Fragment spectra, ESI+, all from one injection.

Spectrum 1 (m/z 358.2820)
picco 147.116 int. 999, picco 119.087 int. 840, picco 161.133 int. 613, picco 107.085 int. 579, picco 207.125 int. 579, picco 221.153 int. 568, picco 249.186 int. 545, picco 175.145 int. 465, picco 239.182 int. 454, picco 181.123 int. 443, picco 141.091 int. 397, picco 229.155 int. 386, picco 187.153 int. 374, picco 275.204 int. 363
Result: Ion formula probably C24H37O2+. What was isolated is the M+1 isotope of that ion. tR 622 s.

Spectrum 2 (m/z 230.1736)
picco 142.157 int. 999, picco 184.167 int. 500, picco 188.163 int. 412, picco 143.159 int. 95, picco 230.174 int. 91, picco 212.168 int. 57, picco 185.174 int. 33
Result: [M+H]+ of C12H23NO3, probably 2-acetamidodecanoic acid, CCCCCCCCC(NC(C)=O)C(=O)O. Class: Carboxylic acids and derivatives. (p = 0.73). tR 274 s.
Chance of each structure for C12H23NO3 [M+H]+: 2-acetamidodecanoic acid, CCCCCCCCC(NC(C)=O)C(=O)O, p=0.73; not listed, p=0.27
Annotated peaks: 142.157 = C9H20N+ loss of C3H4O3; 184.167 = C11H22NO+ loss of CH2O2; 188.163 = C10H22NO2+ loss of C2H2O; 230.174 = C12H24NO3+ precursor

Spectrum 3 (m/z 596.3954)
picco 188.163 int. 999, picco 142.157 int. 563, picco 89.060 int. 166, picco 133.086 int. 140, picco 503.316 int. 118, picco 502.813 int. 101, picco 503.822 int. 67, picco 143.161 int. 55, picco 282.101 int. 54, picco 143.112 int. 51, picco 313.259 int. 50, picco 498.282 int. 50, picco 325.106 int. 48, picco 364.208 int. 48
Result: Low-mass fragments fit 142.157 C9H20N+, 89.060 C4H9O2+. Ranked ion formulas (unconfirmed): C29H58NO11+ 0.12. tR 212 s.

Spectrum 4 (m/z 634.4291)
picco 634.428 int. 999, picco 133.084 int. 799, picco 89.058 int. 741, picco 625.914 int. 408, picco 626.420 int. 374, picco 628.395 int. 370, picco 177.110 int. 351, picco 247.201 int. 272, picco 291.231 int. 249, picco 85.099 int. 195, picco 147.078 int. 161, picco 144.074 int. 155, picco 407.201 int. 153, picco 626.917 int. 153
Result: Low-mass fragments fit 89.058 C4H9O2+, 85.099 C6H13+. tR 379 s.

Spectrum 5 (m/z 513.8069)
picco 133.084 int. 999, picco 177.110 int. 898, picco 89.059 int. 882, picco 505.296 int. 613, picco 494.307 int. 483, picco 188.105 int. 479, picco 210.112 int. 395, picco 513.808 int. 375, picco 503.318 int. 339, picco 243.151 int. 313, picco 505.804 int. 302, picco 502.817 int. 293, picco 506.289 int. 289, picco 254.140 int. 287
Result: Low-mass fragments fit 89.059 C4H9O2+. tR 211 s.

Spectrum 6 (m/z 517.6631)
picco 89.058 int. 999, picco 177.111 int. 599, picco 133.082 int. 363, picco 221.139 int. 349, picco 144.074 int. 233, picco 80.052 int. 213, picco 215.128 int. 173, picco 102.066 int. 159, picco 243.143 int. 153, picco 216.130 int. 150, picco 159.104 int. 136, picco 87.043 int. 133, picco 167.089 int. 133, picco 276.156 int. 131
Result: Low-mass fragments fit 89.058 C4H9O2+, 87.043 C4H7O2+. tR 233 s.

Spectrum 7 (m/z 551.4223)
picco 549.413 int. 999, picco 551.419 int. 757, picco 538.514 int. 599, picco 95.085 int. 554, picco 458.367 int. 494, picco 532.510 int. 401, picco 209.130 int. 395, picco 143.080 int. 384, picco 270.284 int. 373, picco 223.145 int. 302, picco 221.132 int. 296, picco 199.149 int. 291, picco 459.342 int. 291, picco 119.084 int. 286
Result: No confident match or formula. tR 561 s.

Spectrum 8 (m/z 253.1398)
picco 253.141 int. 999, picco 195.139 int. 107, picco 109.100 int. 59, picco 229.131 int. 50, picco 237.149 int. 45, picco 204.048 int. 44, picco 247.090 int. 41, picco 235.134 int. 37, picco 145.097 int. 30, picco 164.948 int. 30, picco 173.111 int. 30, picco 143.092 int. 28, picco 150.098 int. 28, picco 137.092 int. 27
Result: Ion formula probably C12H22NaO4+. This scan alone may not settle the call. tR 199 s.

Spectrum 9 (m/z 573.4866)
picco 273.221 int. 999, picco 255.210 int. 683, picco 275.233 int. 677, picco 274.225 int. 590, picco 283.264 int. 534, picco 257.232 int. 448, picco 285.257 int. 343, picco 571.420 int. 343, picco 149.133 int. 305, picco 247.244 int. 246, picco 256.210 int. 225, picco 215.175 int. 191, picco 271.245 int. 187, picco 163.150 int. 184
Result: Ion formula probably C37H65O4+. tR 555 s.

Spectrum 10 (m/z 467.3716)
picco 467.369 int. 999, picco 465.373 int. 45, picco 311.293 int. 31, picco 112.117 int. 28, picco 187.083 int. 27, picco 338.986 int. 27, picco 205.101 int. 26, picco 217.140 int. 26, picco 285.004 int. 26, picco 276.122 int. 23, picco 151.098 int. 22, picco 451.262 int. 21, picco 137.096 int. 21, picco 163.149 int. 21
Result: Ion formula probably C26H52NaO5+. Another ion of the same compound would help confirm this. tR 523 s.

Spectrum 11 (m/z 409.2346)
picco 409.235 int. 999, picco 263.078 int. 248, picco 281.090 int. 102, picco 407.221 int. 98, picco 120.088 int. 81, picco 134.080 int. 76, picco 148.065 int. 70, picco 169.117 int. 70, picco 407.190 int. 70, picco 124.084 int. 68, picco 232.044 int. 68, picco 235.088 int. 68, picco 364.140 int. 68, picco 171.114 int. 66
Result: The ion is C24H34NaO4+. Another ion of the same compound would help confirm this. tR 278 s.

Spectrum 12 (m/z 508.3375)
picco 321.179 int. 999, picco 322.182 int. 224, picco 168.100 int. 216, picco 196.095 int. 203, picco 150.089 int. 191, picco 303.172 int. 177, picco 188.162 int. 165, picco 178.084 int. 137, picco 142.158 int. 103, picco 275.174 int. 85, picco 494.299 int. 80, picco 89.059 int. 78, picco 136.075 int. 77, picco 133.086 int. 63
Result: Low-mass fragments fit 142.158 C9H20N+, 89.059 C4H9O2+. Ranked ion formulas (unconfirmed): C25H51NO7P+ 0.41. tR 213 s.

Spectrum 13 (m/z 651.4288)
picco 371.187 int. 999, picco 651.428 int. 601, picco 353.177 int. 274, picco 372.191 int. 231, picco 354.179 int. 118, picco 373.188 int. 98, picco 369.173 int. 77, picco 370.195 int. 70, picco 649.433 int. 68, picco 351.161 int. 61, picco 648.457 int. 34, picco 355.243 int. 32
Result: Ion formula probably C33H63O12+. Another ion of the same compound would help confirm this. (p = 0.64). tR 402 s.
Annotated peaks: 351.161 = C15H27O9+; 353.177 = C15H29O9+; 369.173 = C15H29O10+; 371.187 = C15H31O10+; 651.428 = C33H63O12+ precursor

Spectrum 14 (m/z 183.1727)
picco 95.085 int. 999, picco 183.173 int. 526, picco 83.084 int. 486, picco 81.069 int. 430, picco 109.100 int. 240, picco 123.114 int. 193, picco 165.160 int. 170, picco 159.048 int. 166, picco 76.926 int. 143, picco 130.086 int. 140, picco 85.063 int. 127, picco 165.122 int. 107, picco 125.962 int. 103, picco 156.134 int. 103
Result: C12H23O+; most likely C12H22O as [M+H]+. No structure assigned. (p = 0.88). tR 282 s.
Chance of each structure for C12H22O [M+H]+: Geosmin, CC1CCCC2(C)CCCCC12O, p=0.22; Cyclododecanone, O=C1CCCCCCCCCCC1, p=0.07; not listed, p=0.71
Annotated peaks: 81.069 = C6H9+; 83.084 = C6H11+; 85.063 = C5H9O+ loss of C7H14; 95.085 = C7H11+ loss of C5H12O; 109.100 = C8H13+ loss of C4H10O; 123.114 = C9H15+ loss of C3H8O; 183.173 = C12H23O+ precursor

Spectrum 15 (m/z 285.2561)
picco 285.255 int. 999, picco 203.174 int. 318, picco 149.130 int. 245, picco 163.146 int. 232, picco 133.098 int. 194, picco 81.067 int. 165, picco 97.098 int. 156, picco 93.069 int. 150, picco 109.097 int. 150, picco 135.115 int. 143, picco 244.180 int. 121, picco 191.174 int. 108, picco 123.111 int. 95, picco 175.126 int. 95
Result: Ion formula probably C21H33+. tR 586 s.

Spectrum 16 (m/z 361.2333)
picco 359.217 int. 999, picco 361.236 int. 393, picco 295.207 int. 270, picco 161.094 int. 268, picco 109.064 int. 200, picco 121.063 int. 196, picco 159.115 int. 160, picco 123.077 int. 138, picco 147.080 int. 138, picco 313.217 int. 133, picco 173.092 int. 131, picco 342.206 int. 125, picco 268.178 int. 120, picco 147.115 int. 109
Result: Ion formula probably C22H33O4+. tR 260 s.

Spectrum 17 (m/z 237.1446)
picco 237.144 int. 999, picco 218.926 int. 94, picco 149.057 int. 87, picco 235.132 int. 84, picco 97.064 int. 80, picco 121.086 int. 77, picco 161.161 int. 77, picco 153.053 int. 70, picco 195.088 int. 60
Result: The ion is C12H22NaO3+. Another ion of the same compound would help confirm this. tR 315 s.

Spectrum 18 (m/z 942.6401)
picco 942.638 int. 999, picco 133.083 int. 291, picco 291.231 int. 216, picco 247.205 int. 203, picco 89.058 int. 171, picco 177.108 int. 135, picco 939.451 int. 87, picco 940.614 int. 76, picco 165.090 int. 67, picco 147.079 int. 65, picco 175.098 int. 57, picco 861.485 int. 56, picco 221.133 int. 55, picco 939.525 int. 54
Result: Low-mass fragments fit 89.058 C4H9O2+. tR 381 s.

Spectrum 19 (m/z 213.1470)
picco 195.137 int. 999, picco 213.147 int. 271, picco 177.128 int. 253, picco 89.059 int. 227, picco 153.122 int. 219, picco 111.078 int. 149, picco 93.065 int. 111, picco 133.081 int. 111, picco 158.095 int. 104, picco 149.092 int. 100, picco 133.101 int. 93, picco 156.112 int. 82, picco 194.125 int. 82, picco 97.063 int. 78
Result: C12H21O3+; most likely C12H20O3 as [M+H]+. No structure assigned. (p = 0.86). tR 200 s.
Annotated peaks: 97.063 = C6H9O+; 111.078 = C7H11O+; 133.101 = C10H13+ loss of C2H8O3; 195.137 = C12H19O2+ loss of H2O; 213.147 = C12H21O3+ precursor

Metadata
Organism or sample type: Homo sapiens
Mass spectrometer: maXis impact HD
Preparation in this study: Fecal swabs extracted with 90% ethanol, sonicated, dried and resuspended. Reverse-phase UHPLC (Kinetex C18) with a Bruker maXis Impact HD qTOF, positive ESI, data-dependent MS/MS, 13 min gradient.
Run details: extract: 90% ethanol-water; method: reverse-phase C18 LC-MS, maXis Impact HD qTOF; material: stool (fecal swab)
Study: American Gut Phase 1 - Metabolomics
